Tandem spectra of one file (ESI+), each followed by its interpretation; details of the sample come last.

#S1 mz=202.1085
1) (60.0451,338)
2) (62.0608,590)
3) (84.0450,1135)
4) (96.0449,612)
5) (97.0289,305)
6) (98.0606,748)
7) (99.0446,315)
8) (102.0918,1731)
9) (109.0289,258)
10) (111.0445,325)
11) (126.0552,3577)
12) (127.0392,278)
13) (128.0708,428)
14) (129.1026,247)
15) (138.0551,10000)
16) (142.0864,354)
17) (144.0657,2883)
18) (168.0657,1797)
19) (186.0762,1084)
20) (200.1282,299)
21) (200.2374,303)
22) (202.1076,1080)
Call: Tentative composition C9H16NO4+. (p = 0.82). Eluted at 1.3 min.
Annotated peaks: 202.1076 precursor; 186.0762 C8H12NO4+ (loss of CH4); 168.0657 C8H10NO3+ (loss of CH6O); 144.0657 C6H10NO3+ (loss of C3H6O); 138.0551 C7H8NO2+ (loss of C2H8O2); 128.0708 C6H10NO2+ (loss of C3H6O2); 126.0552 C6H8NO2+ (loss of C3H8O2); 102.0918 C5H12NO+; 98.0606 C5H8NO+; 96.0449 C5H6NO+; 84.0450 C4H6NO+; 62.0608 C2H8NO+

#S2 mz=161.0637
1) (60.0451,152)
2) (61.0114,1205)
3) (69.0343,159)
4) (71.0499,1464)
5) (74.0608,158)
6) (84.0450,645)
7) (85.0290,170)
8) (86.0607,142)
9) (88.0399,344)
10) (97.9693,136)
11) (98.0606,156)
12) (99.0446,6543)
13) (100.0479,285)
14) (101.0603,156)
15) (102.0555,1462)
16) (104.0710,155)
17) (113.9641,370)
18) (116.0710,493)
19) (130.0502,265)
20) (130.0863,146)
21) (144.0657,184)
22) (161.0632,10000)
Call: Tentative composition C7H13O2S+. (p = 0.75). Eluted at 1.3 min.
Annotated peaks: 161.0632 precursor; 99.0446 C5H7O2+ (loss of C2H6S); 71.0499 C4H7O+ (loss of C3H6OS); 61.0114 C2H5S+

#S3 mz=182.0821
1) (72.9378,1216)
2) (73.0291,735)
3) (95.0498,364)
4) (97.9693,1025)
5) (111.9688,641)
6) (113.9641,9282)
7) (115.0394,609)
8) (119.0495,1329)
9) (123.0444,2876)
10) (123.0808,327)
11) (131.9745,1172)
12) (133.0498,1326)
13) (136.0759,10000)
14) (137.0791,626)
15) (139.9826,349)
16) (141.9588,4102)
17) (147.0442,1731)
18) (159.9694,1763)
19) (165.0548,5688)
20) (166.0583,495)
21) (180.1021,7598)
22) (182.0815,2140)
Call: Tentatively Tyrosine, NC(Cc1ccc(O)cc1)C(=O)O or a related isomer (C9H11NO3, [M+H]+). Eluted at 1.3 min.

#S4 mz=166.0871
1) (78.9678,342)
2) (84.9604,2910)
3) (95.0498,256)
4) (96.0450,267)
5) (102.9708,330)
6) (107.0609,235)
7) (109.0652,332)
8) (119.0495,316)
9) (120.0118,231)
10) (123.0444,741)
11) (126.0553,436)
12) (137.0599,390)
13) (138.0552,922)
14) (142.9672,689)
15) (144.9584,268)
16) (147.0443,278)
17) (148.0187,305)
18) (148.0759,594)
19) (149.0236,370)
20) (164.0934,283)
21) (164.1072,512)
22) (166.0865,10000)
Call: Composition C9H12NO2+; not identified further. Eluted at 1.3 min.

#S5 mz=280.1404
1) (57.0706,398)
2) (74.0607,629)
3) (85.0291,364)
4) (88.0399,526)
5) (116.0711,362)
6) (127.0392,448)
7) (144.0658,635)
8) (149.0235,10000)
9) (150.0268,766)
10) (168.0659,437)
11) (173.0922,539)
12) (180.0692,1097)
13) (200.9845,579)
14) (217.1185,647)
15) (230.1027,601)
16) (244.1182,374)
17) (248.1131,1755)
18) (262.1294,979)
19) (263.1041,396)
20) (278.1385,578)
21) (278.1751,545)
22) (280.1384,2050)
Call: Ion C11H22NO7+, likely [M+H]+ of C11H21NO7; structure open. (p = 0.70). Eluted at 1.3 min.
Annotated peaks: 280.1384 precursor; 262.1294 C11H20NO6+ (loss of H2O); 248.1131 C10H18NO6+ (loss of CH4O); 230.1027 C10H16NO5+ (loss of CH6O2); 168.0659 C8H10NO3+; 149.0235 C8H5O3+; 144.0658 C6H10NO3+; 127.0392 C6H7O3+; 88.0399 C3H6NO2+; 74.0607 C3H8NO+

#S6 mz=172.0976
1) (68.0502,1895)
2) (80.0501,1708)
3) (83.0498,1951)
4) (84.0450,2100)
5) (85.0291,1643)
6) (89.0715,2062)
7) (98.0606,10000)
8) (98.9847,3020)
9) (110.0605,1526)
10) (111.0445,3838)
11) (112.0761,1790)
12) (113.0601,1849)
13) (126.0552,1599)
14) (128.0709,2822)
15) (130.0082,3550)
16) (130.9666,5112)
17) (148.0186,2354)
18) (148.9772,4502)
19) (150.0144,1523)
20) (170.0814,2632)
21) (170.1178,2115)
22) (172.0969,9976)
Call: Ion C8H14NO3+, likely [M+H]+ of C8H13NO3; structure open. (p = 0.81). Eluted at 1.3 min.
Annotated peaks: 172.0969 precursor; 128.0709 C6H10NO2+ (loss of C2H4O); 126.0552 C6H8NO2+ (loss of C2H6O); 113.0601 C6H9O2+ (loss of C2H5NO); 112.0761 C6H10NO+ (loss of C2H4O2); 111.0445 C6H7O2+ (loss of C2H7NO); 110.0605 C6H8NO+ (loss of C2H6O2); 98.0606 C5H8NO+ (loss of C3H6O2); 85.0291 C4H5O2+ (loss of C4H9NO); 84.0450 C4H6NO+ (loss of C4H8O2); 83.0498 C5H7O+ (loss of C3H7NO2); 80.0501 C5H6N+ (loss of C3H8O3); 68.0502 C4H6N+

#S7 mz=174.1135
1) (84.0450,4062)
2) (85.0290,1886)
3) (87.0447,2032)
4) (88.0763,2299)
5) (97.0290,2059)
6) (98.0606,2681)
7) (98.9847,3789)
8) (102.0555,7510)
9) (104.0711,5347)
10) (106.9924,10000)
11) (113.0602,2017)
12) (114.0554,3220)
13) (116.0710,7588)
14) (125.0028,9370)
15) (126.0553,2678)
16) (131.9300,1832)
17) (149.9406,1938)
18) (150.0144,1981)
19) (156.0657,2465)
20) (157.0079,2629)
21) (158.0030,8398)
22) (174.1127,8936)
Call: Ion C8H16NO3+, likely [M+H]+ of C8H15NO3; structure open. (p = 0.73). Eluted at 1.3 min.
Annotated peaks: 174.1127 precursor; 126.0553 C6H8NO2+ (loss of C2H8O); 116.0710 C5H10NO2+ (loss of C3H6O); 114.0554 C5H8NO2+ (loss of C3H8O); 113.0602 C6H9O2+ (loss of C2H7NO); 104.0711 C4H10NO2+ (loss of C4H6O); 102.0555 C4H8NO2+ (loss of C4H8O); 98.0606 C5H8NO+ (loss of C3H8O2); 97.0290 C5H5O2+ (loss of C3H11NO); 88.0763 C4H10NO+ (loss of C4H6O2); 87.0447 C4H7O2+ (loss of C4H9NO); 85.0290 C4H5O2+ (loss of C4H11NO); 84.0450 C4H6NO+ (loss of C4H10O2)

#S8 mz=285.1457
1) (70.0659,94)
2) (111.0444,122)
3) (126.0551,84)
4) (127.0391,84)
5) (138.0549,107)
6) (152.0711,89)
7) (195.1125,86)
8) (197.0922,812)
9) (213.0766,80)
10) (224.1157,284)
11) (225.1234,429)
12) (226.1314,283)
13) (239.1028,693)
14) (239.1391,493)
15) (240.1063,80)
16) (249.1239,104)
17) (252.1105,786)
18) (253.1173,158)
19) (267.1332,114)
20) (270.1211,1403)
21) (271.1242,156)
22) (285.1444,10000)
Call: Likely Palythene, CC=CNC1=C(OC)C(=NCC(=O)O)CC(O)(CO)C1 (C13H20N2O5, [M+H]+). Class: Carboxylic acids and derivatives. (p = 0.74). Eluted at 1.3 min.
Candidates for C13H20N2O5 [M+H]+, with the chance of each: 0.74 Palythene, CC=CNC1=C(OC)C(=NCC(=O)O)CC(O)(CO)C1; 0.26 something else
Annotated peaks: 285.1444 precursor; 270.1211 C12H18N2O5+•; 267.1332 C13H19N2O4+ (loss of H2O); 252.1105 C12H16N2O4+•; 249.1239 C13H17N2O3+ (loss of 2 H2O); 239.1391 C12H19N2O3+ (loss of CH2O2); 239.1028 C11H15N2O4+ (loss of C2H6O); 226.1314 C11H18N2O3+•; 225.1234 C11H17N2O3+ (piece *N=C1CC(O)(CO)CC(NC=CC)=C1OC); 224.1157 C11H16N2O3+•; 213.0766 C10H13O5+ (loss of C3H8N2); 197.0922 C9H13N2O3+ (loss of C4H8O2); 195.1125 C10H15N2O2+ (loss of C3H6O3); 152.0711 C8H10NO2+; 138.0549 C7H8NO2+; 127.0391 C6H7O3+; 126.0551 C6H8NO2+; 111.0444 C6H7O2+; 70.0659 C4H8N+

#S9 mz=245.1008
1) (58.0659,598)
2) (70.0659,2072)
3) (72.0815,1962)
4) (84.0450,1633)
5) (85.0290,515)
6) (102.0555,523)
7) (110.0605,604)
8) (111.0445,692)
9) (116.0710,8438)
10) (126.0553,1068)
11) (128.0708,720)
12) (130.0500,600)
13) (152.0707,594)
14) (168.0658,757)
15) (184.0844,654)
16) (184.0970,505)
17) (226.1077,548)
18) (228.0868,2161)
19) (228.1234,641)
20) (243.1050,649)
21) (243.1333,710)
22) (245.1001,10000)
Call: Low-mass fragments fit 116.0710 C5H10NO2+, 111.0445 C6H7O2+, 110.0605 C6H8NO+, 102.0555 C4H8NO2+, 85.0290 C4H5O2+, 84.0450 C4H6NO+, 72.0815 C4H10N+, 70.0659 C4H8N+, 58.0659 C3H8N+. Often a marker: 84.0450 (glutamate or glutamine fragment), 70.0659 (proline immonium); isomers are possible. No formula scored well. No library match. Eluted at 1.3 min.

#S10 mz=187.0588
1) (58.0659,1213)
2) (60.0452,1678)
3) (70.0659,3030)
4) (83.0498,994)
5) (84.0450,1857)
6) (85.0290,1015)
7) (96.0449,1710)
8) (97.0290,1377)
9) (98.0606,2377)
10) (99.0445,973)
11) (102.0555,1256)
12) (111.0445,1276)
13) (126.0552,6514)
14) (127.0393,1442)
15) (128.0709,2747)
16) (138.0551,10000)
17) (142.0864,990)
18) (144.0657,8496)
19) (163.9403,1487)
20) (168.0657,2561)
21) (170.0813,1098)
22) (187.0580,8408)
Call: Low-mass fragments fit 111.0445 C6H7O2+, 99.0445 C5H7O2+, 97.0290 C5H5O2+, 96.0449 C5H6NO+, 85.0290 C4H5O2+, 84.0450 C4H6NO+, 83.0498 C5H7O+. Often a marker: 84.0450 (glutamate or glutamine fragment); isomers are possible. No formula scored well. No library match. Eluted at 1.3 min.

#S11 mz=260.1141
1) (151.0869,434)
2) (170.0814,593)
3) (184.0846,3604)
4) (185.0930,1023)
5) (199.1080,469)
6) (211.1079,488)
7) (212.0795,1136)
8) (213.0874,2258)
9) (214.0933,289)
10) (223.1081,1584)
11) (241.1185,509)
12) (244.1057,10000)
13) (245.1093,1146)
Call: Composition C11H18NO6+; not identified further. A better scan would help confirm this. Eluted at 1.3 min.

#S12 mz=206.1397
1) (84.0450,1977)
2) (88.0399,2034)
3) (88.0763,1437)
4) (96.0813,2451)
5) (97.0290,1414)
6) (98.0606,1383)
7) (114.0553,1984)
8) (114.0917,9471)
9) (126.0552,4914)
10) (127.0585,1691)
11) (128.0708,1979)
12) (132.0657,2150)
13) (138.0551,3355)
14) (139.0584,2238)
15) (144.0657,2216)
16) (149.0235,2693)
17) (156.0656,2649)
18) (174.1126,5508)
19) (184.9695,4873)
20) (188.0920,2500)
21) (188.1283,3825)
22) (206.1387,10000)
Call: Ion C9H20NO4+, likely [M+H]+ of C9H19NO4; structure open. (p = 0.86). Eluted at 1.3 min.
Annotated peaks: 206.1387 precursor; 188.1283 C9H18NO3+ (loss of H2O); 174.1126 C8H16NO3+ (loss of CH4O); 144.0657 C6H10NO3+ (loss of C3H10O); 132.0657 C5H10NO3+ (loss of C4H10O); 128.0708 C6H10NO2+ (loss of C3H10O2); 126.0552 C6H8NO2+ (loss of C3H12O2); 114.0917 C6H12NO+ (loss of C3H8O3); 98.0606 C5H8NO+; 97.0290 C5H5O2+; 96.0813 C6H10N+; 88.0763 C4H10NO+; 88.0399 C3H6NO2+; 84.0450 C4H6NO+

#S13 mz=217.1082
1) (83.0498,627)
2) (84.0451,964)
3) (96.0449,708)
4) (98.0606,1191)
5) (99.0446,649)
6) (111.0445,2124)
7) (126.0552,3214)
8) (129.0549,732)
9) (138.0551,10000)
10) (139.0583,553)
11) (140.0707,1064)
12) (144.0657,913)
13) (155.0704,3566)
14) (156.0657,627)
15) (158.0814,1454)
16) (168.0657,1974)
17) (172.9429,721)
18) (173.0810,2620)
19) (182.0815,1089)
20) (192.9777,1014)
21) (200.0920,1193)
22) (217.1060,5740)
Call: Composition C10H17O5+; not identified further. Eluted at 1.3 min.

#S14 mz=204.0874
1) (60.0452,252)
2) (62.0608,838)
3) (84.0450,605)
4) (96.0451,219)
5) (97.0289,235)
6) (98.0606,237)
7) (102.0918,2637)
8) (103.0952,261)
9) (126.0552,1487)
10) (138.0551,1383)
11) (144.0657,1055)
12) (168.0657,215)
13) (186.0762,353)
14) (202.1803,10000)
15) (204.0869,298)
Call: Composition C8H14NO5+; not identified further. May be an in-source fragment. Much of the strong signal is not assigned to this ion. Eluted at 1.3 min.

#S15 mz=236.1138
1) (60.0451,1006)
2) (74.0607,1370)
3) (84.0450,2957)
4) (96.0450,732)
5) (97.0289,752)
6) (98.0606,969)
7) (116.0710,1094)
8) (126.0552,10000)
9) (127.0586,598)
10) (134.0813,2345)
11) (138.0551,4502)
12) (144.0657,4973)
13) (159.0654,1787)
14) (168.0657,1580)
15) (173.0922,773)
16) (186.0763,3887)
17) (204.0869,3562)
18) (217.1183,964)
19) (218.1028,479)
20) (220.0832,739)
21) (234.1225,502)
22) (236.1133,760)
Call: Likely Methyl 2-acetamido-2-deoxy-glucopyranoside, COC1OC(CO)C(O)C(O)C1NC(C)=O or a close isomer (C9H17NO6, [M+H]+). (p = 0.81). Eluted at 1.3 min.
Candidates for C9H17NO6 [M+H]+, with the chance of each: 0.29 Methyl 2-acetamido-2-deoxy-glucopyranoside, COC1OC(CO)C(O)C(O)C1NC(C)=O; 0.04 COC1OC(CO)C(O)C(NC(C)=O)C1O; 0.03 COC1OC(C(O)CO)C(O)C1NC(C)=O; 0.64 something else
Annotated peaks: 236.1133 precursor; 220.0832 C8H14NO6+ (loss of CH4); 218.1028 C9H16NO5+ (loss of H2O); 204.0869 C8H14NO5+ (loss of CH4O); 186.0763 C8H12NO4+ (loss of CH6O2); 168.0657 C8H10NO3+ (loss of CH8O3); 159.0654 C7H11O4+ (loss of C2H7NO2); 144.0657 C6H10NO3+ (loss of C3H8O3); 138.0551 C7H8NO2+ (loss of C2H10O4); 134.0813 C5H12NO3+; 126.0552 C6H8NO2+; 116.0710 C5H10NO2+; 98.0606 C5H8NO+; 97.0289 C5H5O2+; 96.0450 C5H6NO+; 84.0450 C4H6NO+; 74.0607 C3H8NO+; 60.0451 C2H6NO+

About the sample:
Listed for the study as a whole: Synechococcus, environmental samples
MS platform: Q Exactive HF-X
Preparation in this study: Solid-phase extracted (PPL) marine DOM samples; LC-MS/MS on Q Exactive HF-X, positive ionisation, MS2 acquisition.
Method: positive mode, MS2, Q Exactive HF-X
Dataset: DOM Interlab-LCMS 2021 - lab 18
MassIVE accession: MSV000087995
